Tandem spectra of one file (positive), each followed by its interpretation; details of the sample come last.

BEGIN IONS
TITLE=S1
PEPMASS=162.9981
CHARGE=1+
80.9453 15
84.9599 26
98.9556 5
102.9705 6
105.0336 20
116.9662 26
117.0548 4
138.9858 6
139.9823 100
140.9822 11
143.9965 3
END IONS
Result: Likely inorganic or metal-containing ion. (p = 0.80). It comes off at 45 s.

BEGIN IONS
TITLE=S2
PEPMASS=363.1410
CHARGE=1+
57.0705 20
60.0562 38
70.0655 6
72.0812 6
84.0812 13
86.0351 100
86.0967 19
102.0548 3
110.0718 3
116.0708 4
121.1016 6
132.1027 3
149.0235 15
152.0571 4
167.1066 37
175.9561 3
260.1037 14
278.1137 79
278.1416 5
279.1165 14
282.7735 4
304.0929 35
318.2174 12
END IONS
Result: Fragments with one fitting formula: 121.1016 C9H13+, 86.0967 C5H12N+, 84.0812 C5H10N+, 72.0812 C4H10N+, 70.0655 C4H8N+, 57.0705 C4H9+. Possible markers: 86.0967 (leucine or isoleucine immonium). It comes off at 46 s.

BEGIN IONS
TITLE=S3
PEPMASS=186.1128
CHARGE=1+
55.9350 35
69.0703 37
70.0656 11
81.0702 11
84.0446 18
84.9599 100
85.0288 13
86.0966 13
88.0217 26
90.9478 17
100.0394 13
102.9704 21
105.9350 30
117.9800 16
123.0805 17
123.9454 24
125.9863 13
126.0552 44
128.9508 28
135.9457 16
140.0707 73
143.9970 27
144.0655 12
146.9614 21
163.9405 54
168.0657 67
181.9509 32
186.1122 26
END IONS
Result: Tentative composition C9H16NO3+. This scan alone may not settle the call. Some main peaks are unassigned, so the spectrum may be mixed. It comes off at 46 s.

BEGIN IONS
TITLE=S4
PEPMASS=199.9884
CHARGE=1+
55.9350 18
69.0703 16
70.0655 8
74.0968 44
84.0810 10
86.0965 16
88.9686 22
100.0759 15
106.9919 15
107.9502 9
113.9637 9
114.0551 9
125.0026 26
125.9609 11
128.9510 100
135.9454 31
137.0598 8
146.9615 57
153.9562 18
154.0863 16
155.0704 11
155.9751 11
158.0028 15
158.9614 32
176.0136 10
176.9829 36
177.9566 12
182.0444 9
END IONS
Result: Likely inorganic or metal-containing ion. (p = 0.80). It comes off at 47 s.

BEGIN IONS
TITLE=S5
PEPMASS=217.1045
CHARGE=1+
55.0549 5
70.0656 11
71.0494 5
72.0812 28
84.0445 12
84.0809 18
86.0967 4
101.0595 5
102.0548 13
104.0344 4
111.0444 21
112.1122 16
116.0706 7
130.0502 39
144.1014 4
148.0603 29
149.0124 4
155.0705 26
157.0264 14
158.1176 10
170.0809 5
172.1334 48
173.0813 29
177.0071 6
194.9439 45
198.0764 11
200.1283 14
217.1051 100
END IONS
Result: Tentative composition C9H14N4NaO+. The call may need more than this one scan. It comes off at 47 s.

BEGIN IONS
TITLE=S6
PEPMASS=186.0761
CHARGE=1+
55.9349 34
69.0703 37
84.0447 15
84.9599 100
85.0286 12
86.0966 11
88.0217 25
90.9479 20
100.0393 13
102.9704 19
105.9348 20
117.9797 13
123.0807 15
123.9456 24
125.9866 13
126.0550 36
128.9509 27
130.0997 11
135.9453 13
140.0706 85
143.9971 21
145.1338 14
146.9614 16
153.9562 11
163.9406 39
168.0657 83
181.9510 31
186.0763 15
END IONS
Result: Likely formula C8H11NO4 ([M+H]+, ion C8H12NO4+). Some main peaks are unassigned, so the spectrum may be mixed. It comes off at 47 s.

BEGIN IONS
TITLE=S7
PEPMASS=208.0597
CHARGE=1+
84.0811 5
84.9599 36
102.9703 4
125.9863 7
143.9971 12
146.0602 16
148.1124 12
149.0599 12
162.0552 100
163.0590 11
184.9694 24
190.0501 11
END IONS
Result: Likely calcium adduct ion: CaC4H14N3O4+. (p = 0.60). It comes off at 49 s.

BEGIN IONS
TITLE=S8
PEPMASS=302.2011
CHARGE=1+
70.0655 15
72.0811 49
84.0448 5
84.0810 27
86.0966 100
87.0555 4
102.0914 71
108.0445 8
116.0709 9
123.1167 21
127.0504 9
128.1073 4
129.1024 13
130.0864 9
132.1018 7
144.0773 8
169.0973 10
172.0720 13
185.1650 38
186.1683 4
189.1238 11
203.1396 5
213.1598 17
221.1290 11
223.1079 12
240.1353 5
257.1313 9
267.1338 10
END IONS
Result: Fragments with one fitting formula: 123.1167 C9H15+, 86.0966 C5H12N+, 84.0810 C5H10N+, 72.0811 C4H10N+, 70.0655 C4H8N+. Possible markers: 86.0966 (leucine or isoleucine immonium), 84.0810 (lysine or pipecolate immonium), 70.0655 (proline immonium). It comes off at 50 s.

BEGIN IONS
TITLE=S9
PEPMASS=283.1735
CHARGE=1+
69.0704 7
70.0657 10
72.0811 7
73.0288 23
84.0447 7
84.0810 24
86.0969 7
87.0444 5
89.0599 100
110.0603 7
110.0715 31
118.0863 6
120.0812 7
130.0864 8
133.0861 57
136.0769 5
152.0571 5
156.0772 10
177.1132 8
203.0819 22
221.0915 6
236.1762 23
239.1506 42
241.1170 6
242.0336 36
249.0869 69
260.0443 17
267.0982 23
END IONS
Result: Fragments with one fitting formula: 118.0863 C5H12NO2+, 89.0599 C4H9O2+, 87.0444 C4H7O2+, 86.0969 C5H12N+, 84.0810 C5H10N+, 84.0447 C4H6NO+, 73.0288 C3H5O2+, 72.0811 C4H10N+, 70.0657 C4H8N+, 69.0704 C5H9+. Possible markers: 89.0599 (polyethylene glycol unit), 84.0810 (lysine or pipecolate immonium). It comes off at 50 s.

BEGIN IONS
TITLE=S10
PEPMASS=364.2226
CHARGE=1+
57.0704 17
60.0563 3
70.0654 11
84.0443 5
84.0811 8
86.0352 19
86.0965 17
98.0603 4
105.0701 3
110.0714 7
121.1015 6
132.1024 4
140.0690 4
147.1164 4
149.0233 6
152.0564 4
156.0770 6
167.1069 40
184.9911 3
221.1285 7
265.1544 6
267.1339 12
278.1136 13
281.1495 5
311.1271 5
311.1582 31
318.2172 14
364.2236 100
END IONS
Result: Losses from the precursor: CH2O2 to 318.2172. Fragments with one fitting formula: 147.1164 C11H15+, 132.1024 C6H14NO2+, 121.1015 C9H13+, 105.0701 C8H9+, 86.0965 C5H12N+, 84.0811 C5H10N+, 84.0443 C4H6NO+, 70.0654 C4H8N+, 57.0704 C4H9+. Possible markers: 86.0965 (leucine or isoleucine immonium), 84.0811 (lysine or pipecolate immonium), 70.0654 (proline immonium). It comes off at 52 s.

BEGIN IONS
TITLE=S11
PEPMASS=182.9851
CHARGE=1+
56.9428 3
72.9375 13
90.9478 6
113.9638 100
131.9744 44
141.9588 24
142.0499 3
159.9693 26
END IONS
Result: Likely inorganic or metal-containing ion. (p = 0.80). It comes off at 53 s.

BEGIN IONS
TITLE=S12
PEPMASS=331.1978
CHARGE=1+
70.0655 3
72.0811 68 C4H10N+
84.0810 6 C5H10N+
86.0966 100 C5H12N+
87.0552 3
105.0335 6 C7H5O+
118.0864 3
127.0866 11 C6H11N2O+
141.1023 12 C7H13N2O+
149.0599 83 C9H9O2+
169.0974 17 C8H13N2O2+
185.1649 53 C10H21N2O+
186.1239 55 C8H16N3O2+
187.1270 6
199.1801 7 C11H23N2O+
213.1602 23 C11H21N2O2+
214.1192 20 C9H16N3O3+
215.1396 7 C10H19N2O3+
314.2070 5
END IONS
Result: [M+H]+ of C14H26N4O5; a weak lead is Asn-Val-Val, CC(C)C(NC(=O)C(NC(=O)C(N)CC(N)=O)C(C)C)C(=O)O or something close to it. Likely class: Polypeptides. (p = 0.52). It comes off at 53 s.
Possible structures for C14H26N4O5 [M+H]+ (probability): Asn-Val-Val, CC(C)C(NC(=O)C(NC(=O)C(N)CC(N)=O)C(C)C)C(=O)O 37%; none of these 63%

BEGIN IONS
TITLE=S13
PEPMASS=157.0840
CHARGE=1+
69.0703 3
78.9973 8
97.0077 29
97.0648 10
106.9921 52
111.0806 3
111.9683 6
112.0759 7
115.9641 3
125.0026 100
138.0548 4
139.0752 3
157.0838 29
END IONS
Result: Tentative composition C6H14NaO3+. Some main peaks are unassigned, so the spectrum may be mixed. It comes off at 54 s.

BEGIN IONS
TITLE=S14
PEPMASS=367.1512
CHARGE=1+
72.0811 5 C4H10N+
84.0447 5 C4H6NO+
84.0811 11 C5H10N+
85.0288 6 C4H5O2+
86.0966 11 C5H12N+
110.0715 18
120.0807 6 C8H10N+
130.0650 14 C9H8N+
140.0683 10
144.0812 11 C10H10N+
146.0598 19 C9H8NO+
156.0810 13 C11H10N+
162.0776 5
188.0707 51 C11H10NO2+
191.1178 5 C11H15N2O+
202.0869 6 C12H12NO2+
209.1404 5
218.0662 6 C8H12NO6+
223.1562 5
229.0972 49 C13H13N2O2+
237.1359 5
252.0729 100 C11H12N2O5+•
258.1118 5 C15H16NO3+
276.1230 6 C15H18NO4+ (C2H5NO3 lost)
331.1276 5 C17H19N2O5+ (2 H2O lost)
332.1129 22 C17H18NO6+ (H2O + NH3 lost)
349.1406 21 C17H21N2O6+ (H2O lost)
350.1415 4
END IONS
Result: [M+H]+ of C17H22N2O7; probably 1-beta-D-Glucopyranosyl-L-tryptophan, NC(Cc1cn(C2OC(CO)C(O)C(O)C2O)c2ccccc12)C(=O)O or a near isomer. (p = 0.71). It comes off at 56 s.
Possible structures for C17H22N2O7 [M+H]+ (probability): 1-beta-D-Glucopyranosyl-L-tryptophan, NC(Cc1cn(C2OC(CO)C(O)C(O)C2O)c2ccccc12)C(=O)O 17%; Tryptophan 2-C-mannoside, NC(Cc1c(C2OC(CO)C(O)C(O)C2O)[nH]c2ccccc12)C(=O)O 11%; none of these 72%

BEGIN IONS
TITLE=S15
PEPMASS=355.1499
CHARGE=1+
70.0656 25 C4H8N+
72.0813 8 C4H10N+
73.0287 15 C3H5O2+
84.0809 30 C5H10N+
86.0964 13 C5H12N+
89.0597 9 C4H9O2+
91.0572 6
110.0710 8
116.0705 22 C5H10NO2+
122.0602 8 C7H8NO+
130.0868 7 C6H12NO2+
133.0860 8 C6H13O3+
135.0956 6
147.0584 23
150.0549 35 C8H8NO2+
152.0707 100 C8H10NO2+
153.0738 8
164.0705 12 C9H10NO2+
170.0812 89 C8H12NO3+
178.0729 7
189.9945 5
224.0896 20
224.9424 6
247.2558 7
249.1860 10
302.1013 10 C16H16NO5+ (2 H2O + NH3 lost)
337.1393 9 C16H21N2O6+ (H2O lost)
END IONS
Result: Likely formula C16H22N2O7 ([M+H]+, ion C16H23N2O7+). (p = 0.79). It comes off at 56 s.

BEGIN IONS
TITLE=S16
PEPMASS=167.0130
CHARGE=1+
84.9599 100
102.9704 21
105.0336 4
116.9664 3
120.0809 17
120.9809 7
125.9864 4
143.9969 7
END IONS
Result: Likely calcium adduct ion: CaC5H7N2O2+. (p = 0.86). It comes off at 57 s.

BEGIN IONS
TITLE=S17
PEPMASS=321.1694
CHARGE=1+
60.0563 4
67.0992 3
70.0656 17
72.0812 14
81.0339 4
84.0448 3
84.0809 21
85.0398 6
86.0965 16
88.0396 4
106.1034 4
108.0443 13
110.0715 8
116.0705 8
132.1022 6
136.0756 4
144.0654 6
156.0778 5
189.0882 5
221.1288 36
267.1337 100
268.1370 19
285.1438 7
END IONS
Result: Fragments with one fitting formula: 144.0654 C6H10NO3+, 116.0705 C5H10NO2+, 86.0965 C5H12N+, 85.0398 C3H5N2O+, 84.0809 C5H10N+, 72.0812 C4H10N+, 70.0656 C4H8N+. Possible markers: 86.0965 (leucine or isoleucine immonium), 84.0809 (lysine or pipecolate immonium), 70.0656 (proline immonium). It comes off at 57 s.

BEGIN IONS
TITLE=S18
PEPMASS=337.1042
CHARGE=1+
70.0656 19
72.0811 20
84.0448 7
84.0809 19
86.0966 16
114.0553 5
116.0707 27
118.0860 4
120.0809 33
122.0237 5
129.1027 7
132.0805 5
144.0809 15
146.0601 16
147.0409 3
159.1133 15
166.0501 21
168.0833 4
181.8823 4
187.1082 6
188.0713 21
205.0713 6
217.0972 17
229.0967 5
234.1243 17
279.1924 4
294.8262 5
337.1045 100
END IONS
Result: Fragments with one fitting formula: 144.0809 C10H10N+, 132.0805 C9H10N+, 129.1027 C6H13N2O+, 120.0809 C8H10N+, 118.0860 C5H12NO2+, 116.0707 C5H10NO2+, 114.0553 C5H8NO2+, 86.0966 C5H12N+, 84.0809 C5H10N+, 84.0448 C4H6NO+, 72.0811 C4H10N+, 70.0656 C4H8N+. Possible markers: 120.0809 (phenylalanine immonium), 86.0966 (leucine or isoleucine immonium), 84.0809 (lysine or pipecolate immonium). Ranked ion formulas (unconfirmed): C15H17N2O7+ 0.20. It comes off at 59 s.

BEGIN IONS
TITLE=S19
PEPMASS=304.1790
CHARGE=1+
60.0449 4
70.0654 9 C4H8N+
72.0811 31 C4H10N+
84.0809 7 C5H10N+
86.0966 20 C5H12N+
87.0554 4
87.0999 4
90.9768 7
98.0602 8 C5H8NO+
114.0915 9 C6H12NO+
116.0710 7 C5H10NO2+
118.0864 3
120.0808 7 C8H10N+
159.1131 100 C7H15N2O2+
160.1160 8
186.1678 7
187.1077 28
217.1337 21 C13H17N2O+ (C2H5N3O lost)
244.1439 4 C14H18N3O+ (CH4N2O lost)
245.1286 75 C14H17N2O2+ (CH5N3 lost)
246.1319 13
287.1503 12 C15H19N4O2+ (NH3 lost)
304.1762 83 C15H22N5O2+ (precursor)
END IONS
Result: Tentative composition C15H22N5O2+. (p = 0.68). It comes off at 59 s.
Possible structures for C15H21N5O2 [M+H]+ (probability): N=C(N)NCCCC1NC(=O)C(Cc2ccccc2)NC1=O 35%; none of these 65%

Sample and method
Species: Mus musculus
Instrument: Q Exactive
This injection: method: C18 UHPLC, Q Exactive, positive mode; strain: C57BL/6N; material: feces
Project: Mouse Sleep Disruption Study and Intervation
Keywords: Sleep Disruption
MassIVE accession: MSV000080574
